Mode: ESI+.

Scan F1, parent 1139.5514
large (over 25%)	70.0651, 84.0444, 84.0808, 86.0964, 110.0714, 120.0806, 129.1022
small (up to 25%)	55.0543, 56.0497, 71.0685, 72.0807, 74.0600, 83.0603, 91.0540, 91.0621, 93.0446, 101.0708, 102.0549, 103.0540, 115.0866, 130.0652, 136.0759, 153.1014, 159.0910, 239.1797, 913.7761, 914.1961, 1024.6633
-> Best ion formula, uncertain: C56H75N12O14+. (p = 0.52). RT 4.9 min.
Peak assignments: 55.0543 C4H7+ | 56.0497 C3H6N+ | 70.0651 C4H8N+ | 72.0807 C4H10N+ | 74.0600 C3H8NO+ | 83.0603 C4H7N2+ | 84.0444 C4H6NO+ | 84.0808 C5H10N+ | 86.0964 C5H12N+ | 91.0540 C7H7+ | 93.0446 C5H5N2+ | 101.0708 C4H9N2O+ | 102.0549 C4H8NO2+ | 103.0540 C8H7+ | 110.0714 C5H8N3+ | 115.0866 C5H11N2O+ | 130.0652 C9H8N+ | 136.0759 C8H10NO+ | 153.1014 C8H13N2O+ | 159.0910 C10H11N2+ | 239.1797 C18H23+

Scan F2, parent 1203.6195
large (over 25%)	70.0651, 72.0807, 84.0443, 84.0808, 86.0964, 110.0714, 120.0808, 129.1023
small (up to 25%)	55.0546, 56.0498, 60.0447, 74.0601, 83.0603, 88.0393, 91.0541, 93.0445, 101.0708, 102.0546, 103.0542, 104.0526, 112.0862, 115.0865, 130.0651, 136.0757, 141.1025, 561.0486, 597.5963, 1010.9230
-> Fragments with one fitting formula: 136.0757 C8H10NO+, 110.0714 C5H8N3+, 103.0542 C8H7+, 102.0546 C4H8NO2+, 101.0708 C4H9N2O+, 91.0541 C7H7+, 86.0964 C5H12N+, 84.0808 C5H10N+, 84.0443 C4H6NO+, 83.0603 C4H7N2+, 74.0601 C3H8NO+, 72.0807 C4H10N+, 70.0651 C4H8N+, 60.0447 C2H6NO+, 56.0498 C3H6N+, 55.0546 C4H7+. Possible markers: 136.0757 (tyrosine immonium), 110.0714 (histidine immonium), 86.0964 (leucine or isoleucine immonium). Formula: undetermined. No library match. RT 4.9 min.

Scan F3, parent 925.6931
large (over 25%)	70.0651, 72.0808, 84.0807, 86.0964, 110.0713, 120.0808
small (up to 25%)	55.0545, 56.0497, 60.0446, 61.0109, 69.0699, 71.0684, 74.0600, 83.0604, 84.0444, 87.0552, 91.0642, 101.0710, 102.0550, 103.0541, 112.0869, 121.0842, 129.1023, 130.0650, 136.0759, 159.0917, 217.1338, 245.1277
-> Fragments with one fitting formula: 159.0917 C10H11N2+, 136.0759 C8H10NO+, 130.0650 C9H8N+, 110.0713 C5H8N3+, 103.0541 C8H7+, 102.0550 C4H8NO2+, 101.0710 C4H9N2O+, 86.0964 C5H12N+, 84.0807 C5H10N+, 84.0444 C4H6NO+, 83.0604 C4H7N2+, 74.0600 C3H8NO+, 72.0808 C4H10N+, 70.0651 C4H8N+, 60.0446 C2H6NO+, 56.0497 C3H6N+, 55.0545 C4H7+. Possible markers: 110.0713 (histidine immonium), 86.0964 (leucine or isoleucine immonium), 84.0807 (lysine or pipecolate immonium). Formula: undetermined. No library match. RT 4.9 min.

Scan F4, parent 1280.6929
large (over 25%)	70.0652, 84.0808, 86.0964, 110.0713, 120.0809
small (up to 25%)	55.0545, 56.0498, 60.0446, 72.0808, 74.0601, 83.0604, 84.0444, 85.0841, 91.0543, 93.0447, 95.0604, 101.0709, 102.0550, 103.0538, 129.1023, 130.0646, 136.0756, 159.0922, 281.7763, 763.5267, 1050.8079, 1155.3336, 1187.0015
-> Fragments with one fitting formula: 136.0756 C8H10NO+, 110.0713 C5H8N3+, 103.0538 C8H7+, 102.0550 C4H8NO2+, 93.0447 C5H5N2+, 91.0543 C7H7+, 86.0964 C5H12N+, 84.0808 C5H10N+, 84.0444 C4H6NO+, 83.0604 C4H7N2+, 72.0808 C4H10N+, 70.0652 C4H8N+, 56.0498 C3H6N+, 55.0545 C4H7+. Possible markers: 110.0713 (histidine immonium), 86.0964 (leucine or isoleucine immonium), 84.0808 (lysine or pipecolate immonium). Formula: undetermined. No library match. RT 5.0 min.

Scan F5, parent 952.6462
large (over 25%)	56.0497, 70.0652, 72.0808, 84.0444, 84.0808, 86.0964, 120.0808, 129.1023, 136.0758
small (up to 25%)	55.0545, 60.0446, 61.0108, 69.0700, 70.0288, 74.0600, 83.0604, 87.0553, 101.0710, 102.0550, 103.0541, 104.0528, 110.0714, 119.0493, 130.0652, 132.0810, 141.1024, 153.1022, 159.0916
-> Fragments with one fitting formula: 159.0916 C10H11N2+, 141.1024 C7H13N2O+, 136.0758 C8H10NO+, 132.0810 C9H10N+, 130.0652 C9H8N+, 110.0714 C5H8N3+, 103.0541 C8H7+, 102.0550 C4H8NO2+, 101.0710 C4H9N2O+, 87.0553 C3H7N2O+, 86.0964 C5H12N+, 84.0808 C5H10N+, 84.0444 C4H6NO+, 83.0604 C4H7N2+, 74.0600 C3H8NO+, 72.0808 C4H10N+, 70.0652 C4H8N+, 70.0288 C3H4NO+, 69.0700 C5H9+, 60.0446 C2H6NO+, 56.0497 C3H6N+, 55.0545 C4H7+. Possible markers: 159.0916 (tryptophan immonium), 136.0758 (tyrosine immonium), 110.0714 (histidine immonium). Formula: undetermined. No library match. RT 4.9 min.

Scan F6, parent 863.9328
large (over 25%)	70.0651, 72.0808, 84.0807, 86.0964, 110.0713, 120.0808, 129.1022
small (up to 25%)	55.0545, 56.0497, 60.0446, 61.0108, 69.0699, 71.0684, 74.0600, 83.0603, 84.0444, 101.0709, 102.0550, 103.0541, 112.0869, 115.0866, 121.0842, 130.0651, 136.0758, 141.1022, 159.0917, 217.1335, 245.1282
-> Fragments with one fitting formula: 159.0917 C10H11N2+, 136.0758 C8H10NO+, 110.0713 C5H8N3+, 103.0541 C8H7+, 102.0550 C4H8NO2+, 101.0709 C4H9N2O+, 86.0964 C5H12N+, 84.0807 C5H10N+, 84.0444 C4H6NO+, 83.0603 C4H7N2+, 74.0600 C3H8NO+, 72.0808 C4H10N+, 70.0651 C4H8N+, 69.0699 C5H9+, 56.0497 C3H6N+, 55.0545 C4H7+. Possible markers: 110.0713 (histidine immonium), 86.0964 (leucine or isoleucine immonium), 84.0807 (lysine or pipecolate immonium). Formula: undetermined. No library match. RT 4.9 min.

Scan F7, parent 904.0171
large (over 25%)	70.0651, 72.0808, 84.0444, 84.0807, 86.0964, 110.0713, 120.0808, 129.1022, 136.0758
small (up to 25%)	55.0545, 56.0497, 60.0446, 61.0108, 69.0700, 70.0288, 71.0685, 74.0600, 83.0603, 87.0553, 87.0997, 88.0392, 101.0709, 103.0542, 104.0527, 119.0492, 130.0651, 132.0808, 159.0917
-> Fragments with one fitting formula: 159.0917 C10H11N2+, 136.0758 C8H10NO+, 130.0651 C9H8N+, 110.0713 C5H8N3+, 101.0709 C4H9N2O+, 88.0392 C3H6NO2+, 87.0553 C3H7N2O+, 86.0964 C5H12N+, 84.0807 C5H10N+, 84.0444 C4H6NO+, 74.0600 C3H8NO+, 72.0808 C4H10N+, 70.0651 C4H8N+, 56.0497 C3H6N+, 55.0545 C4H7+. Possible markers: 136.0758 (tyrosine immonium), 110.0713 (histidine immonium), 86.0964 (leucine or isoleucine immonium). Formula: undetermined. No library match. RT 4.9 min.

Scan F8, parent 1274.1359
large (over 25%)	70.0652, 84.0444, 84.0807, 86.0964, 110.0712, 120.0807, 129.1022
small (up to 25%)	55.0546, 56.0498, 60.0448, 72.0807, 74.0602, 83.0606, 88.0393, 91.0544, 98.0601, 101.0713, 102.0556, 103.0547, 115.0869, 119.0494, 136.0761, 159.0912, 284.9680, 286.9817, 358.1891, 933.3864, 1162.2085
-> Fragments with one fitting formula: 159.0912 C10H11N2+, 136.0761 C8H10NO+, 110.0712 C5H8N3+, 103.0547 C8H7+, 101.0713 C4H9N2O+, 91.0544 C7H7+, 86.0964 C5H12N+, 84.0807 C5H10N+, 84.0444 C4H6NO+, 83.0606 C4H7N2+, 74.0602 C3H8NO+, 72.0807 C4H10N+, 70.0652 C4H8N+, 56.0498 C3H6N+, 55.0546 C4H7+. Possible markers: 136.0761 (tyrosine immonium), 110.0712 (histidine immonium), 86.0964 (leucine or isoleucine immonium). Formula: undetermined. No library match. RT 5.0 min.

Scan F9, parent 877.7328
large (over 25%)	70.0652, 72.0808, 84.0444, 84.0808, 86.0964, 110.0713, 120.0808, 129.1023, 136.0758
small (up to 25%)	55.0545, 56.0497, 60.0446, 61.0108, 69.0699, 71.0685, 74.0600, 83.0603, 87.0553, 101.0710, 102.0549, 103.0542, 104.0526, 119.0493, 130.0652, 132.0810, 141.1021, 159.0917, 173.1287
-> Fragments with one fitting formula: 159.0917 C10H11N2+, 136.0758 C8H10NO+, 132.0810 C9H10N+, 130.0652 C9H8N+, 110.0713 C5H8N3+, 103.0542 C8H7+, 102.0549 C4H8NO2+, 101.0710 C4H9N2O+, 87.0553 C3H7N2O+, 86.0964 C5H12N+, 84.0808 C5H10N+, 84.0444 C4H6NO+, 83.0603 C4H7N2+, 74.0600 C3H8NO+, 72.0808 C4H10N+, 70.0652 C4H8N+, 60.0446 C2H6NO+, 56.0497 C3H6N+, 55.0545 C4H7+. Possible markers: 136.0758 (tyrosine immonium), 110.0713 (histidine immonium), 86.0964 (leucine or isoleucine immonium). Formula: undetermined. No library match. RT 4.9 min.

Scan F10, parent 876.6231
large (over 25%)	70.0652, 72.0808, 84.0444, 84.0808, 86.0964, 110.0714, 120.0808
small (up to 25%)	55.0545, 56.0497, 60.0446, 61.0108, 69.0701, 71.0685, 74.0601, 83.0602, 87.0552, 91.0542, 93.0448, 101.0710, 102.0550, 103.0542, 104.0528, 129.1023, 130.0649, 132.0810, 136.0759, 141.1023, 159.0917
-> Fragments with one fitting formula: 159.0917 C10H11N2+, 136.0759 C8H10NO+, 132.0810 C9H10N+, 130.0649 C9H8N+, 110.0714 C5H8N3+, 103.0542 C8H7+, 102.0550 C4H8NO2+, 101.0710 C4H9N2O+, 91.0542 C7H7+, 86.0964 C5H12N+, 84.0808 C5H10N+, 84.0444 C4H6NO+, 83.0602 C4H7N2+, 74.0601 C3H8NO+, 72.0808 C4H10N+, 70.0652 C4H8N+, 69.0701 C5H9+, 60.0446 C2H6NO+, 56.0497 C3H6N+, 55.0545 C4H7+. Possible markers: 136.0759 (tyrosine immonium), 110.0714 (histidine immonium), 86.0964 (leucine or isoleucine immonium). Formula: undetermined. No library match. RT 5.0 min.

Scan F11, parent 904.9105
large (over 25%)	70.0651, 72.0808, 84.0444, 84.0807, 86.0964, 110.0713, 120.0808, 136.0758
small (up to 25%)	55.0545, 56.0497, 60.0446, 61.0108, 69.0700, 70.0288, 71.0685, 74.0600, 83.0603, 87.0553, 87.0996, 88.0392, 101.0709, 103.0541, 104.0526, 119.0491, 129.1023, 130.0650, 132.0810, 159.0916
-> Fragments with one fitting formula: 159.0916 C10H11N2+, 136.0758 C8H10NO+, 132.0810 C9H10N+, 130.0650 C9H8N+, 110.0713 C5H8N3+, 101.0709 C4H9N2O+, 87.0553 C3H7N2O+, 86.0964 C5H12N+, 84.0807 C5H10N+, 84.0444 C4H6NO+, 83.0603 C4H7N2+, 74.0600 C3H8NO+, 72.0808 C4H10N+, 70.0651 C4H8N+, 69.0700 C5H9+, 56.0497 C3H6N+, 55.0545 C4H7+. Possible markers: 136.0758 (tyrosine immonium), 110.0713 (histidine immonium), 86.0964 (leucine or isoleucine immonium). Formula: undetermined. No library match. RT 5.0 min.

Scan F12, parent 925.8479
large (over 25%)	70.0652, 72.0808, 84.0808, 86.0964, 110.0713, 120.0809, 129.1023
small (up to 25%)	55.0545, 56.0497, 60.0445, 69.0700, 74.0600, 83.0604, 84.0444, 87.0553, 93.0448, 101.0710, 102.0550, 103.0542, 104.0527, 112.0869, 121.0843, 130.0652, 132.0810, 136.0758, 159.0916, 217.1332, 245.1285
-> Fragments with one fitting formula: 159.0916 C10H11N2+, 136.0758 C8H10NO+, 130.0652 C9H8N+, 112.0869 C5H10N3+, 110.0713 C5H8N3+, 103.0542 C8H7+, 102.0550 C4H8NO2+, 86.0964 C5H12N+, 84.0808 C5H10N+, 84.0444 C4H6NO+, 83.0604 C4H7N2+, 74.0600 C3H8NO+, 72.0808 C4H10N+, 70.0652 C4H8N+, 60.0445 C2H6NO+, 56.0497 C3H6N+, 55.0545 C4H7+. Possible markers: 110.0713 (histidine immonium), 86.0964 (leucine or isoleucine immonium), 84.0808 (lysine or pipecolate immonium). Formula: undetermined. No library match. RT 5.0 min.

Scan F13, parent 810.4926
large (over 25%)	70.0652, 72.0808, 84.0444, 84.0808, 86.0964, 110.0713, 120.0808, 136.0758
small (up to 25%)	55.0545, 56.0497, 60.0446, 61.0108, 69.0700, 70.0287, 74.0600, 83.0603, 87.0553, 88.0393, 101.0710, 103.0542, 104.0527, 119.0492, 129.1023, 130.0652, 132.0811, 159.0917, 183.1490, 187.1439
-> Fragments with one fitting formula: 159.0917 C10H11N2+, 136.0758 C8H10NO+, 132.0811 C9H10N+, 130.0652 C9H8N+, 110.0713 C5H8N3+, 103.0542 C8H7+, 101.0710 C4H9N2O+, 88.0393 C3H6NO2+, 87.0553 C3H7N2O+, 86.0964 C5H12N+, 84.0808 C5H10N+, 84.0444 C4H6NO+, 83.0603 C4H7N2+, 74.0600 C3H8NO+, 72.0808 C4H10N+, 70.0652 C4H8N+, 69.0700 C5H9+, 56.0497 C3H6N+, 55.0545 C4H7+. Possible markers: 136.0758 (tyrosine immonium), 110.0713 (histidine immonium), 86.0964 (leucine or isoleucine immonium). Formula: undetermined. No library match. RT 5.0 min.

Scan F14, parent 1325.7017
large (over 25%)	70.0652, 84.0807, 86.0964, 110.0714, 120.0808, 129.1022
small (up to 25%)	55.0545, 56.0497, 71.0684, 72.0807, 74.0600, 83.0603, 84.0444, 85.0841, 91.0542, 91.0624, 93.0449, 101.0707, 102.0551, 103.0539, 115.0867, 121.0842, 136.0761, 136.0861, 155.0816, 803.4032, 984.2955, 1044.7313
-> Fragments with one fitting formula: 136.0761 C8H10NO+, 110.0714 C5H8N3+, 101.0707 C4H9N2O+, 93.0449 C5H5N2+, 91.0542 C7H7+, 86.0964 C5H12N+, 84.0807 C5H10N+, 84.0444 C4H6NO+, 83.0603 C4H7N2+, 72.0807 C4H10N+, 70.0652 C4H8N+, 56.0497 C3H6N+, 55.0545 C4H7+. Possible markers: 136.0761 (tyrosine immonium), 110.0714 (histidine immonium), 86.0964 (leucine or isoleucine immonium). Formula: undetermined. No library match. RT 5.0 min.

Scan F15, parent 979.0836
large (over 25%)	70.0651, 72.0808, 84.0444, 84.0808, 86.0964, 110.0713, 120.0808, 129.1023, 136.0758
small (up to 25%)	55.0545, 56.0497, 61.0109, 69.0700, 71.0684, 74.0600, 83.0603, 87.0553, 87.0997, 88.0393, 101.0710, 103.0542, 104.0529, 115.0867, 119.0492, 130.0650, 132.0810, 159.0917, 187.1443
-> Fragments with one fitting formula: 159.0917 C10H11N2+, 136.0758 C8H10NO+, 130.0650 C9H8N+, 110.0713 C5H8N3+, 101.0710 C4H9N2O+, 87.0553 C3H7N2O+, 86.0964 C5H12N+, 84.0808 C5H10N+, 84.0444 C4H6NO+, 83.0603 C4H7N2+, 74.0600 C3H8NO+, 72.0808 C4H10N+, 70.0651 C4H8N+, 69.0700 C5H9+, 56.0497 C3H6N+, 55.0545 C4H7+. Possible markers: 136.0758 (tyrosine immonium), 110.0713 (histidine immonium), 86.0964 (leucine or isoleucine immonium). Formula: undetermined. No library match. RT 5.0 min.

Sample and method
Sample origin: Mus musculus
Mass spectrometer: Q Exactive
Extract: 70% methanol
Material: liver
Data set: BAAT knockout mouse metabolome
Tags: Mouse, bile acid, BAAT
Repository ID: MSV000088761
